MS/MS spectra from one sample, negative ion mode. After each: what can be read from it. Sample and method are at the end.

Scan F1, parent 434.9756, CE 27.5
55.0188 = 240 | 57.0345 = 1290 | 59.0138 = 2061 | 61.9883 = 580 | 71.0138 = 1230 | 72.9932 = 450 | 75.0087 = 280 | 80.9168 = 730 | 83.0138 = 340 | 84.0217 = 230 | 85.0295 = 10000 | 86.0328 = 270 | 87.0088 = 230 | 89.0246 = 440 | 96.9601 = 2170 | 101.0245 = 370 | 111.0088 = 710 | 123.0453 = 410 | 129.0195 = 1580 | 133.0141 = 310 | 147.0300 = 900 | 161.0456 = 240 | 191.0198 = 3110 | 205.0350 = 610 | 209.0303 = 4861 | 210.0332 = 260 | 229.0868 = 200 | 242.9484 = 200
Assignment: Tentative formulas, best first: C15H16BrO8S- (score 0.53, explains 89%). Assuming C15H16BrO8S-: fragments: 209.0303 C6H9O8-, 205.0350 C7H9O7-, 191.0198 C6H7O7-, 147.0300 C5H7O5-, 129.0195 C5H5O4-, 123.0453 C7H7O2-, 111.0088 C5H3O3-, 96.9601 HO4S-, 89.0246 C3H5O3-, 85.0295 C4H5O2-, 72.9932 C2HO3-, 71.0138 C3H3O2-, 59.0138 C2H3O2-, 57.0345 C3H5O-. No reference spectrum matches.

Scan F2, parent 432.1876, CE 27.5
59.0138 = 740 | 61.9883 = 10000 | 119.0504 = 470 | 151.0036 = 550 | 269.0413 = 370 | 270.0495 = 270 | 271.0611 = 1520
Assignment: Tentative composition C19H30NO10-. Confidence 0.78.
Peaks:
- 119.0504 C8H7O-
- 59.0138 C2H3O2-

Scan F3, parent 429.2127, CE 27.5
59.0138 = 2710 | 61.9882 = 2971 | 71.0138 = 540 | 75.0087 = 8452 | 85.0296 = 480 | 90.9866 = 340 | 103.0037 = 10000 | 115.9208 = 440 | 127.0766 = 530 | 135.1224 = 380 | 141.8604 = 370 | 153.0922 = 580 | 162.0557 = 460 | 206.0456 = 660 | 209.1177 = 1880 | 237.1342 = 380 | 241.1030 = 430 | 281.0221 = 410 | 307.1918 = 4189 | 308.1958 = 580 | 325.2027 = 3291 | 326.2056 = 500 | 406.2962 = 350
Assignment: Tentative composition C21H33O9-. Confidence 0.75.
Peaks:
- 325.2027 C18H29O5-
- 307.1918 C18H27O4-
- 153.0922 C9H13O2-
- 127.0766 C7H11O2-
- 103.0037 C3H3O4-
- 85.0296 C4H5O2-
- 75.0087 C2H3O3-
- 71.0138 C3H3O2-
- 59.0138 C2H3O2-

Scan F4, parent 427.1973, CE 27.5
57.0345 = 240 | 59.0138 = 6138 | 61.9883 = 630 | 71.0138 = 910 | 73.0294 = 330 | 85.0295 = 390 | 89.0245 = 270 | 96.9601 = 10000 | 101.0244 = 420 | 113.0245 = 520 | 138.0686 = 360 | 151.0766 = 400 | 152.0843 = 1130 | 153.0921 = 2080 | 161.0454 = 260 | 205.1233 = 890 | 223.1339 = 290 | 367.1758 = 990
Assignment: Tentative composition C21H31O9-. Some main peaks are unassigned, so the spectrum may be mixed.

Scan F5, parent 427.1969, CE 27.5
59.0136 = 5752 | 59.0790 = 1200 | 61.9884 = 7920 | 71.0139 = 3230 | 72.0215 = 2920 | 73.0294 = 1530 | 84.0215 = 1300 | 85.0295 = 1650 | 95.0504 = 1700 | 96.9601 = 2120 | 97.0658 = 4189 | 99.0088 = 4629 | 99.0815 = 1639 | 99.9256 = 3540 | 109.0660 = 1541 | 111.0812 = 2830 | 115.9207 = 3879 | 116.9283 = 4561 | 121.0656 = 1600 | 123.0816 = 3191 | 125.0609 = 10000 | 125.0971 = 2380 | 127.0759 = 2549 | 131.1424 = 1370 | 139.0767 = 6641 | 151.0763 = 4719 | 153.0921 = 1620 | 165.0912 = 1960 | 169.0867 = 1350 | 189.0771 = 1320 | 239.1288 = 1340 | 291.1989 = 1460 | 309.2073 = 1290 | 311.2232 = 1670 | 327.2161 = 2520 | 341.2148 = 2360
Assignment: Tentative composition C21H31O9-. Confidence 0.83.
Peaks:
- 311.2232 C18H31O4-
- 309.2073 C18H29O4-
- 239.1288 C13H19O4-
- 189.0771 C8H13O5-
- 169.0867 C9H13O3-
- 153.0921 C9H13O2-
- 151.0763 C9H11O2-
- 139.0767 C8H11O2-
- 127.0759 C7H11O2-
- 125.0971 C8H13O-
- 125.0609 C7H9O2-
- 123.0816 C8H11O-
- 121.0656 C8H9O-
- 111.0812 C7H11O-
- 109.0660 C7H9O-
- 99.0815 C6H11O-
- 99.0088 C4H3O3-
- 97.0658 C6H9O-
- 95.0504 C6H7O-
- 85.0295 C4H5O2-
- 73.0294 C3H5O2-
- 71.0139 C3H3O2-
- 59.0136 C2H3O2-

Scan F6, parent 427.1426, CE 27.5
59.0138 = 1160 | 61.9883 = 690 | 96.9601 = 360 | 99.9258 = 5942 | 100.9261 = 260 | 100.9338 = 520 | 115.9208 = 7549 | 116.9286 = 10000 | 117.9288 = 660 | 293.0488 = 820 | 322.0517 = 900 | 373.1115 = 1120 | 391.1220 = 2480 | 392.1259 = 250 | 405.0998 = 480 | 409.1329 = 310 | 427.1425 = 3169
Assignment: Neutral losses: 2 H2O to 391.1220, 3 H2O to 373.1115. Fragments with one fitting formula: 59.0138 C2H3O2-. Formula: undetermined. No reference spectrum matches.

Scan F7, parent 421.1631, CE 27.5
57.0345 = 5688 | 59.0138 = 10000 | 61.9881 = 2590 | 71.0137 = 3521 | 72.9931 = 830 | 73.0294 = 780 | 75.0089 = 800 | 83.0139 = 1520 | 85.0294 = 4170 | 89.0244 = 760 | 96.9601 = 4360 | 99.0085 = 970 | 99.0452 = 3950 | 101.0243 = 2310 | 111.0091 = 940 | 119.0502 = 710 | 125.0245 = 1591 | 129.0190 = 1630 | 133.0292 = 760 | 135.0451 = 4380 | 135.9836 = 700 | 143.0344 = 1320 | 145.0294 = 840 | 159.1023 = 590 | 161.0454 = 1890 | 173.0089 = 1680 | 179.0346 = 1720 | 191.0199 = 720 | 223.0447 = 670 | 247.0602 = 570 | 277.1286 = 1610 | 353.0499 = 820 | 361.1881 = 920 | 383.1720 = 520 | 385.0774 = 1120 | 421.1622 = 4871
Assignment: Fragments with one fitting formula: 125.0245 C6H5O3-, 111.0091 C5H3O3-, 101.0243 C4H5O3-, 99.0452 C5H7O2-, 99.0085 C4H3O3-, 89.0244 C3H5O3-, 85.0294 C4H5O2-, 83.0139 C4H3O2-, 75.0089 C2H3O3-, 73.0294 C3H5O2-, 72.9931 C2HO3-, 71.0137 C3H3O2-, 59.0138 C2H3O2-, 57.0345 C3H5O-. Formula: undetermined. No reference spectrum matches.

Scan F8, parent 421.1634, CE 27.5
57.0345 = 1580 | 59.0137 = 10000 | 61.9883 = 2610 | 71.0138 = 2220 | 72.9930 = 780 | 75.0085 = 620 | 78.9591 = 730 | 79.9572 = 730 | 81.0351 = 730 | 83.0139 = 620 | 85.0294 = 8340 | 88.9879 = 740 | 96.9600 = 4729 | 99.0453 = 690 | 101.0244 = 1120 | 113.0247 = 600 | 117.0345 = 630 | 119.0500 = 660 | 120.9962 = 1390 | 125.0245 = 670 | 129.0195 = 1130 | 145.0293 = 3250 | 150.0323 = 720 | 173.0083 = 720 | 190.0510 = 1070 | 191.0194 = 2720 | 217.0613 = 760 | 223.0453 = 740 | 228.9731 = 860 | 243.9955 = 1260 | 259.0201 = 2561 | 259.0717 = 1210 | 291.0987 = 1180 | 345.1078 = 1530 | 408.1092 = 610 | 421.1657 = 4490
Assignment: Fragments with one fitting formula: 129.0195 C5H5O4-, 125.0245 C6H5O3-, 117.0345 C8H5O-, 113.0247 C5H5O3-, 101.0244 C4H5O3-, 99.0453 C5H7O2-, 85.0294 C4H5O2-, 83.0139 C4H3O2-, 81.0351 C5H5O-, 75.0085 C2H3O3-, 72.9930 C2HO3-, 71.0138 C3H3O2-, 59.0137 C2H3O2-, 57.0345 C3H5O-. Formula: undetermined. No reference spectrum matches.

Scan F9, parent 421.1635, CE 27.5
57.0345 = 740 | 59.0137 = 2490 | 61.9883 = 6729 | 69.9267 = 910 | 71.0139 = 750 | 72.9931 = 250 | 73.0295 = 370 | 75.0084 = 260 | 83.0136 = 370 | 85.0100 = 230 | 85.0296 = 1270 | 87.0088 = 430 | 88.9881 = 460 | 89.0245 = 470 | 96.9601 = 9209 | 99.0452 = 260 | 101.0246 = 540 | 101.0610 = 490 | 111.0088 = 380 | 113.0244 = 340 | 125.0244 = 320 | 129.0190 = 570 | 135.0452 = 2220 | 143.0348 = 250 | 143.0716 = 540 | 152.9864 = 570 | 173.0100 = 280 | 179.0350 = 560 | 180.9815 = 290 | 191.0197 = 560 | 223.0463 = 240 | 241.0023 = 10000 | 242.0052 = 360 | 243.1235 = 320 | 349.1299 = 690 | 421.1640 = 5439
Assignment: Fragments with one fitting formula: 143.0716 C7H11O3-, 101.0246 C4H5O3-, 85.0296 C4H5O2-, 71.0139 C3H3O2-, 59.0137 C2H3O2-, 57.0345 C3H5O-. Formula: undetermined. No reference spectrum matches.

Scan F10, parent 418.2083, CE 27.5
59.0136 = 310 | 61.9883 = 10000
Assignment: Tentative formulas, best first: C19H32NO9- (score 0.84, explains 78%). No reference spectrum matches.

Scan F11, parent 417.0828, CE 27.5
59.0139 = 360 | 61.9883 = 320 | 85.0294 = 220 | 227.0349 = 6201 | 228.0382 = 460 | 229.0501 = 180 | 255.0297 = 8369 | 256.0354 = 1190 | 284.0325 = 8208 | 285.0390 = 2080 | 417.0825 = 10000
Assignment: [M-H]- of C20H18O10; probably Juglanin, O=c1c(OC2OC(CO)C(O)C2O)c(-c2ccc(O)cc2)oc2cc(O)cc(O)c12 or a near isomer. Confidence 0.85.
Structure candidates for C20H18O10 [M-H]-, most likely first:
- Juglanin, O=c1c(OC2OC(CO)C(O)C2O)c(-c2ccc(O)cc2)oc2cc(O)cc(O)c12, p=0.20
- Kaempferol-3-O-arabinoside, O=c1c(OC2OCC(O)C(O)C2O)c(-c2ccc(O)cc2)oc2cc(O)cc(O)c12, p=0.14
- something else, p=0.66
Peaks:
- 417.0825 C20H17O10- (precursor)
- 284.0325 C15H8O6-•
- 227.0349 C13H7O4-
- 59.0139 C2H3O2-

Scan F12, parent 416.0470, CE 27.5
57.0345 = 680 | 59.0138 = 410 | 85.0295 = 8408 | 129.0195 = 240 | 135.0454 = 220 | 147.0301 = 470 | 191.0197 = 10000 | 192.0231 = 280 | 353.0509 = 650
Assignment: Fragments with one fitting formula: 85.0295 C4H5O2-, 57.0345 C3H5O-. Formula: undetermined. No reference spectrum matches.

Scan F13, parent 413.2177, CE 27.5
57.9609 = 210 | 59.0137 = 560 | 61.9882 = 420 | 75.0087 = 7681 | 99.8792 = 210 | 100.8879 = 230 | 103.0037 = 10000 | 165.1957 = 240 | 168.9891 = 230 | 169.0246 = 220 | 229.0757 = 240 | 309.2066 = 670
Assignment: Tentative composition C21H33O8-. Confidence 0.80.
Peaks:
- 103.0037 C3H3O4-
- 75.0087 C2H3O3-
- 59.0137 C2H3O2-

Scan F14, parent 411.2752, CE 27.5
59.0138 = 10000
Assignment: Ion C23H39O6-, likely [M-H]- of C23H40O6; structure open. Confidence 0.85.
Peaks:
- 59.0138 C2H3O2-

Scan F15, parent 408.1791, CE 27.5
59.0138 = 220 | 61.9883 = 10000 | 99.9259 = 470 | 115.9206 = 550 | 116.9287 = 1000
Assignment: Tentative formulas, best first: C17H31NO8P- (score 0.31, explains 56%). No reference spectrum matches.

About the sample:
Organism listed for the study: Begonia cucullata
MS platform: Q Exactive
Title: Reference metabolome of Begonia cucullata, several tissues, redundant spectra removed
